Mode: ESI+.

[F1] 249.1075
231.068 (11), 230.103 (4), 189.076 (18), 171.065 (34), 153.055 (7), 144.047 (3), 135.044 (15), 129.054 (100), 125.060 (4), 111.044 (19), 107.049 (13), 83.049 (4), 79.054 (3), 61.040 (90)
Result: Likely formula C9H16N2O6 ([M+H]+, ion C9H17N2O6+). tR 52 s.

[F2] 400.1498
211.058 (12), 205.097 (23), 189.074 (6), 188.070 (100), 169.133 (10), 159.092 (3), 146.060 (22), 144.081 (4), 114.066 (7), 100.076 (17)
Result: Ranked ion formulas (unconfirmed): C20H22N3O6+, score 0.89. Top candidate: [M+H]+ of C20H21N3O6. Under C20H22N3O6+: main product ions: 205.097 C11H13N2O2+, 188.070 C11H10NO2+, 146.060 C9H8NO+, 114.066 C4H8N3O+, 100.076 C5H10NO+. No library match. tR 51 s.

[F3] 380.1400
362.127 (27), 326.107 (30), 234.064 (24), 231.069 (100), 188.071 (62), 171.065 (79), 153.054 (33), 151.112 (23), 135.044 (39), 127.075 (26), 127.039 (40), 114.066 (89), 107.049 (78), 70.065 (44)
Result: Ranked ion formulas (unconfirmed): C18H20F2N3O4+, score 0.64. Top candidate: [M+H]+ of C18H19F2N3O4. Under C18H20F2N3O4+: fragments: 188.071 C11H10NO2+, 171.065 C8H11O4+, 127.039 C6H7O3+, 114.066 C4H8N3O+, 107.049 C7H7O+, 70.065 C4H8N+. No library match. tR 53 s.

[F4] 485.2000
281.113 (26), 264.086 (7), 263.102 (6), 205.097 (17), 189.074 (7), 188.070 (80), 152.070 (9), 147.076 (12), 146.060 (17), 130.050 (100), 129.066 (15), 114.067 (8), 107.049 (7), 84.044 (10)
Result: Peaks explained: 188.070 C11H10NO2+, 130.050 C5H8NO3+. Likely formula C24H28N4O7 ([M+H]+, ion C24H29N4O7+). tR 51 s.

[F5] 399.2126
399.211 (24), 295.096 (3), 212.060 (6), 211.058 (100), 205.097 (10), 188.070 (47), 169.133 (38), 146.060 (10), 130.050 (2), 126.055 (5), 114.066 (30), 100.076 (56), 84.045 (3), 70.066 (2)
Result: Low-mass fragments fit 169.133 C9H17N2O+, 114.066 C4H8N3O+, 100.076 C5H10NO+. Formula: undetermined. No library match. tR 54 s.

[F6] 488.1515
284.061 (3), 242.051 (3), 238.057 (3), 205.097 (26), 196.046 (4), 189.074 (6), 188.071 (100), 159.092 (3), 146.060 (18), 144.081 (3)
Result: Formula: undetermined. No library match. tR 52 s.

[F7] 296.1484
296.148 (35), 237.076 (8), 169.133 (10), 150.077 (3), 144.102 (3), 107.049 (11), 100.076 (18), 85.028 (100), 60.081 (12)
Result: Likely formula C15H21NO5 ([M+H]+, ion C15H22NO5+). tR 50 s.
Possible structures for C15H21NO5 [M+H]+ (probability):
  4-hydroxyphenylacetoylcarnitine, C[N+](C)(C)CC(CC(=O)[O-])OC(=O)Cc1ccc(O)cc1, p=0.26
  not listed, p=0.74

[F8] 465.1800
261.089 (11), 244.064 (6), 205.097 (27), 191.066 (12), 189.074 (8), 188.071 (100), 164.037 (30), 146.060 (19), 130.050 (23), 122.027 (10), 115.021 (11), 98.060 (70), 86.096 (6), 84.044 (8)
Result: Low-mass fragments fit 130.050 C5H8NO3+, 98.060 C5H8NO+, 86.096 C5H12N+, 84.044 C4H6NO+. Ranked ion formulas (unconfirmed): C21H29N4O6S+, score 0.30. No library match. tR 53 s.

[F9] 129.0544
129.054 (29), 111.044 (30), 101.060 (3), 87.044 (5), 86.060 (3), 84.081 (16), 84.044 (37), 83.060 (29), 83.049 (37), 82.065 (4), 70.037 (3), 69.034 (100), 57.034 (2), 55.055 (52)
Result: Precursor loses H2O to 111.044, CH2O2 to 83.049, C2H4O2 to 69.034, C2H2O3 to 55.055. Low-mass fragments fit 111.044 C6H7O2+, 84.044 C4H6NO+, 83.060 C4H7N2+, 83.049 C5H7O+, 69.034 C4H5O+, 55.055 C4H7+. Often a marker: 84.044 (glutamate or glutamine fragment); isomers are possible. Formula: undetermined. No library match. tR 50 s.

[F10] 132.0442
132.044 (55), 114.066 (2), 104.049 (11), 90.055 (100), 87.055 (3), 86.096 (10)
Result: Precursor loses CO to 104.049. Best ion formula, uncertain: C8H6NO+. Another ion of the same compound would help confirm this. tR 50 s.

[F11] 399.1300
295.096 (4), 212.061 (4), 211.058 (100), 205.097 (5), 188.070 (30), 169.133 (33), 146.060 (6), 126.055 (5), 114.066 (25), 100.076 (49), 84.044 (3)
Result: Low-mass fragments fit 169.133 C9H17N2O+, 114.066 C4H8N3O+, 100.076 C5H10NO+. Formula: undetermined. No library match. tR 54 s.

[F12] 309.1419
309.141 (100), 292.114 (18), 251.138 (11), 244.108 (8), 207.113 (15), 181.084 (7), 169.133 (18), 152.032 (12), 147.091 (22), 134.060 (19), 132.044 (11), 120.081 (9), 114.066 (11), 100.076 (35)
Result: Peaks explained: 147.091 C9H11N2+, 100.076 C5H10NO+. Likely formula C13H22N2O5 ([M+Na]+, ion C13H22N2NaO5+). tR 54 s.

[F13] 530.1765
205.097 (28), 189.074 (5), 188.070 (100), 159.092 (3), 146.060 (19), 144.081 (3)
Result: Ranked ion formulas (unconfirmed): C25H28N3O10+, score 0.09. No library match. tR 50 s.

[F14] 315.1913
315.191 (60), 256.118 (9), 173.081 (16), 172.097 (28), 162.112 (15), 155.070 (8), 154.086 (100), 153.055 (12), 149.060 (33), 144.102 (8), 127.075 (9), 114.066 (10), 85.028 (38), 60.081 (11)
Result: Best ion formula, uncertain: C15H27N2O5+. This scan alone may not settle the call. tR 52 s.

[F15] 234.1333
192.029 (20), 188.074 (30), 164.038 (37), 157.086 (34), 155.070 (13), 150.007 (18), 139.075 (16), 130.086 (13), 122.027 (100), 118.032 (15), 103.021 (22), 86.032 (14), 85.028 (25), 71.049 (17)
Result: The ion is C10H20NO5+. This scan alone may not settle the call. Some main peaks are unassigned, so the spectrum may be mixed. tR 50 s.

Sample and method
Species: Homo sapiens
Acquired on: Q Exactive
Preparation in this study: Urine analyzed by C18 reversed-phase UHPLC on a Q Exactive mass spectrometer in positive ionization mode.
Sample metadata: clinical group: healthy; method: C18 RP-UHPLC positive mode, Q Exactive; material: urine
Title: SEED Grants - - Urine
MassIVE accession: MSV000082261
